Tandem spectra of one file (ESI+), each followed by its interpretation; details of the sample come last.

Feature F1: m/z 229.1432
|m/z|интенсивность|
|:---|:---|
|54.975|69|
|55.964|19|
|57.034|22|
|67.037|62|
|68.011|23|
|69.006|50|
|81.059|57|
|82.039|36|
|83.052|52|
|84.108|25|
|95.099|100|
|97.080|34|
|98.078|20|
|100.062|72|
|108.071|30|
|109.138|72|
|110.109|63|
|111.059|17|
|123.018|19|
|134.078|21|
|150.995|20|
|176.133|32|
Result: The ion is C12H21O4+. A better scan would help confirm this. Much of the strong signal is not assigned to this ion. RT 9.6 min.

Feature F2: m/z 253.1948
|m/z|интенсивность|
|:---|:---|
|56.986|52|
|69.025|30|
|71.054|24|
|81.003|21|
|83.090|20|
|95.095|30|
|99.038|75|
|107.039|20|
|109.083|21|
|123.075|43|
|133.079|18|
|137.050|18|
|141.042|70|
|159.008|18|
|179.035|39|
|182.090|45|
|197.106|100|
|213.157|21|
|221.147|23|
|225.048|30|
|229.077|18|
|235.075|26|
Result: No annotation. RT 9.5 min.

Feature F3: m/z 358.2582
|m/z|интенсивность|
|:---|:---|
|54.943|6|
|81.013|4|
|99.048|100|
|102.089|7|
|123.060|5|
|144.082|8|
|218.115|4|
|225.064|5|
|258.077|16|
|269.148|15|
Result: Tentative composition C19H36NO5+. A better scan would help confirm this. Much of the strong signal is not assigned to this ion. RT 9.6 min.

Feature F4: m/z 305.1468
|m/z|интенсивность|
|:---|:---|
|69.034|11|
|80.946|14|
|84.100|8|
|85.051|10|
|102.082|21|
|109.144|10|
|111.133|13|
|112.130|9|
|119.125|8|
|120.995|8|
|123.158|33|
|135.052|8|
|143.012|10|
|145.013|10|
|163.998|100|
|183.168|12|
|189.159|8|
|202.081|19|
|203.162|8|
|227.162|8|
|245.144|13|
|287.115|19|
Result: The ion is C14H22N2NaO4+. A better scan would help confirm this. RT 9.6 min.

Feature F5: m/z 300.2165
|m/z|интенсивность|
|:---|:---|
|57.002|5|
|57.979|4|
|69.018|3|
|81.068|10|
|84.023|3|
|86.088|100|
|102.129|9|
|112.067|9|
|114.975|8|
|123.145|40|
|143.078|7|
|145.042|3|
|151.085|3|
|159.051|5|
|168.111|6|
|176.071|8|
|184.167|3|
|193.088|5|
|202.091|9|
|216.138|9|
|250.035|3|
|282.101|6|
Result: Tentative composition C16H30NO4+. A better scan would help confirm this. Much of the strong signal is not assigned to this ion. RT 9.6 min.

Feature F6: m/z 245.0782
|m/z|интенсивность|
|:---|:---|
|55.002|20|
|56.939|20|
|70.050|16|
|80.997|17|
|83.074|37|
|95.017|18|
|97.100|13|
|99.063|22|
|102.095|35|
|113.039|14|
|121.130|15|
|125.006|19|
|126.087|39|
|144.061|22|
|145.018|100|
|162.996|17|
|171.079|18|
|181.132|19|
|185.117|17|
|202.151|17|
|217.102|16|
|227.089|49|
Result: Tentative composition C12H14NaO4+. Much of the strong signal is not assigned to this ion. RT 9.6 min.

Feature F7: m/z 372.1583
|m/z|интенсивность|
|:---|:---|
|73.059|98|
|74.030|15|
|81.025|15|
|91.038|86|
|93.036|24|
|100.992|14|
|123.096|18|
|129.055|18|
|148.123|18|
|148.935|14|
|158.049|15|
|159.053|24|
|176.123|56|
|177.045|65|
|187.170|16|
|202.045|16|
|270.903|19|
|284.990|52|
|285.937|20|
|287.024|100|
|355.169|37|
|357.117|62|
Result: The ion is C19H23ClN5O+. A better scan would help confirm this. Much of the strong signal is not assigned to this ion. RT 9.5 min.

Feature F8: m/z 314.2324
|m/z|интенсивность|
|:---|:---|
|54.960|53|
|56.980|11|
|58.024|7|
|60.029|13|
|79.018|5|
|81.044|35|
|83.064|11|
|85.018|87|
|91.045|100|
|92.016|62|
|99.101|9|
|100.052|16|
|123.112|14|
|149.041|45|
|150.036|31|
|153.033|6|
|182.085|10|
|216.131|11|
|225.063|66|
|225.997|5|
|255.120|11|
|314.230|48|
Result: Not annotated. RT 9.6 min.

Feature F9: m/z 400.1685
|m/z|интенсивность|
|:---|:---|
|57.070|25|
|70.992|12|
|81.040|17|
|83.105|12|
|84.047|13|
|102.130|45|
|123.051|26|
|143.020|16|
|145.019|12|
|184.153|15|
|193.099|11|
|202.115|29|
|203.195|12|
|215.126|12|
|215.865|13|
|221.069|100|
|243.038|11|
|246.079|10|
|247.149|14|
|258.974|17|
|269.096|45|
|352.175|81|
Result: No annotation. RT 9.6 min.

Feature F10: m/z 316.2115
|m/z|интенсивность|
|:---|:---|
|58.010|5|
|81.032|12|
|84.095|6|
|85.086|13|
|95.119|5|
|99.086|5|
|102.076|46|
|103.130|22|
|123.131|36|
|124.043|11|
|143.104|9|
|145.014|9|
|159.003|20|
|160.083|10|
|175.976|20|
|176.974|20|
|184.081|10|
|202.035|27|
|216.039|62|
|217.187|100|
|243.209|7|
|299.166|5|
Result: Tentative composition C16H30NO5+. A better scan would help confirm this. Much of the strong signal is not assigned to this ion. RT 9.6 min.

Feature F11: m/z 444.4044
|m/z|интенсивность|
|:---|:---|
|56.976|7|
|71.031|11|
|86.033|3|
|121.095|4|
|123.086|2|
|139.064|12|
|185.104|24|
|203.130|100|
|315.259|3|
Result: The ion is C26H54NO4+. A better scan would help confirm this. RT 9.5 min.

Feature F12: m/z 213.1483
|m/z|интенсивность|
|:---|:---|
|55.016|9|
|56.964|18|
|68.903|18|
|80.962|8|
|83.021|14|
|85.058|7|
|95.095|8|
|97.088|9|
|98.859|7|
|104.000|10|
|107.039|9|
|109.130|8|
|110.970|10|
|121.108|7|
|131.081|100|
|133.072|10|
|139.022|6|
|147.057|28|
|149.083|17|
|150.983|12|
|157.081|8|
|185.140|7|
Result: Not annotated. RT 9.5 min.

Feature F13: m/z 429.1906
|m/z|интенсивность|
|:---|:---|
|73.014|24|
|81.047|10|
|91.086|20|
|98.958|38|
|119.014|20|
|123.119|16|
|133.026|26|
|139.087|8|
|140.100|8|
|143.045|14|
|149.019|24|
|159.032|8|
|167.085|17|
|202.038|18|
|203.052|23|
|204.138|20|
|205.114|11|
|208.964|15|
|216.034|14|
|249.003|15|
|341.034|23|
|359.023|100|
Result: Unassigned. RT 9.5 min.

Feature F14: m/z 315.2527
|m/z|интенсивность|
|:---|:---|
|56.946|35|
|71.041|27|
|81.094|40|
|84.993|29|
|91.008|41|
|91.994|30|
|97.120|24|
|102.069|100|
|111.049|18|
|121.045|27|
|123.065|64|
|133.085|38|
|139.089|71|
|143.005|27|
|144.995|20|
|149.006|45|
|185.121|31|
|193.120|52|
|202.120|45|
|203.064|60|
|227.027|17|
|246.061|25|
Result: Tentative composition C18H35O4+. Much of the strong signal is not assigned to this ion. RT 9.5 min.

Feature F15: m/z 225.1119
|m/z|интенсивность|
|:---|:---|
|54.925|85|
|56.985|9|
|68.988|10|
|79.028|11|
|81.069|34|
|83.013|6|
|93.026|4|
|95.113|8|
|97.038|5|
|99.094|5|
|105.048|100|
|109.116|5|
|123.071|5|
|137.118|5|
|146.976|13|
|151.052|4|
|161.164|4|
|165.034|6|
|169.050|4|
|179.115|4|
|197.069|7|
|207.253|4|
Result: The ion is C12H17O4+. A better scan would help confirm this. RT 9.5 min.

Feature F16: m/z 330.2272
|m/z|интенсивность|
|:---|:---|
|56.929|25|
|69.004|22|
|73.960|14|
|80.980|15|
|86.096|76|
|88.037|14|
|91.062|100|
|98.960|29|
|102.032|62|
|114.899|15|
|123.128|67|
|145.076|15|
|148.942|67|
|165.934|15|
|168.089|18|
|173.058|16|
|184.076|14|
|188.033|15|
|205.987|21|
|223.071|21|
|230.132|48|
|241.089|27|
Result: Not annotated. RT 9.6 min.

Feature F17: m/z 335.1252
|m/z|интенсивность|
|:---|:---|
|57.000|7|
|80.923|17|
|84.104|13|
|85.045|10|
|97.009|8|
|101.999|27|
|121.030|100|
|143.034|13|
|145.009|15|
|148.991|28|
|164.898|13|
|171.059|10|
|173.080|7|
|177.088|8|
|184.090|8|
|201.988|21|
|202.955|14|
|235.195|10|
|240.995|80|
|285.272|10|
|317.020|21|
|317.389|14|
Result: Tentative composition C19H20NaO4+. RT 9.6 min.

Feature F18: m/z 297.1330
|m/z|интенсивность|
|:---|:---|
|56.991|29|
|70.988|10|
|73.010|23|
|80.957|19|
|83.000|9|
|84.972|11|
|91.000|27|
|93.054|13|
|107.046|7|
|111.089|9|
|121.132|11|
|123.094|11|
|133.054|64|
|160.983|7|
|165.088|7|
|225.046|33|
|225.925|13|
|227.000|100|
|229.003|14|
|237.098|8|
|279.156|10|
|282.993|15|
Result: No annotation. RT 9.6 min.

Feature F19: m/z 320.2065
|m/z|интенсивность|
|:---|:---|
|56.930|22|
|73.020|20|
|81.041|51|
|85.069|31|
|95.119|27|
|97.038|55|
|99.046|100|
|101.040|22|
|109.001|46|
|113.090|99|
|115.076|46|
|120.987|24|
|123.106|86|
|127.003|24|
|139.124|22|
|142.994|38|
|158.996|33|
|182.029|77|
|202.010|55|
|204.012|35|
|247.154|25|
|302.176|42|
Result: Tentative composition C15H30NO6+. Another ion of the same compound would help confirm this. RT 9.5 min.

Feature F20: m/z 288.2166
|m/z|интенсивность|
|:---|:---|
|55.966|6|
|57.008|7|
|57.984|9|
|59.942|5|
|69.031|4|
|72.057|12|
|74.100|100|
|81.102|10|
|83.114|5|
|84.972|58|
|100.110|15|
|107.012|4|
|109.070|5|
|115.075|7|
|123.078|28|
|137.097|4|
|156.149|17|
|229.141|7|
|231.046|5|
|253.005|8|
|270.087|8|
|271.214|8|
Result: Tentative composition C15H30NO4+. A better scan would help confirm this. Much of the strong signal is not assigned to this ion. RT 9.6 min.

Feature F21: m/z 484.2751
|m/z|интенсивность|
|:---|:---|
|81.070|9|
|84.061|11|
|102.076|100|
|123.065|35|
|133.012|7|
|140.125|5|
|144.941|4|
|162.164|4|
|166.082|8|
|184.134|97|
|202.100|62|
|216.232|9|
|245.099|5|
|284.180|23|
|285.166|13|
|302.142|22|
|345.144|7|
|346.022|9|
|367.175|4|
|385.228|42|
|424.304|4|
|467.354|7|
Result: Unknown. RT 9.6 min.

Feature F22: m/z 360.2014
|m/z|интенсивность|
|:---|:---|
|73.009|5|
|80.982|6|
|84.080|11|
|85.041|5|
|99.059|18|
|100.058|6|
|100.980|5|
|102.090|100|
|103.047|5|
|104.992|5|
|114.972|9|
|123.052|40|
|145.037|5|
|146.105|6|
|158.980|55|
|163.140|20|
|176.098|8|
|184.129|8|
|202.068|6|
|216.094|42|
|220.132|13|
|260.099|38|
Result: The ion is C17H30NO7+. A better scan would help confirm this. RT 9.6 min.

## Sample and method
Species: Homo sapiens
Acquired on: Orbitrap Eclipse
Sample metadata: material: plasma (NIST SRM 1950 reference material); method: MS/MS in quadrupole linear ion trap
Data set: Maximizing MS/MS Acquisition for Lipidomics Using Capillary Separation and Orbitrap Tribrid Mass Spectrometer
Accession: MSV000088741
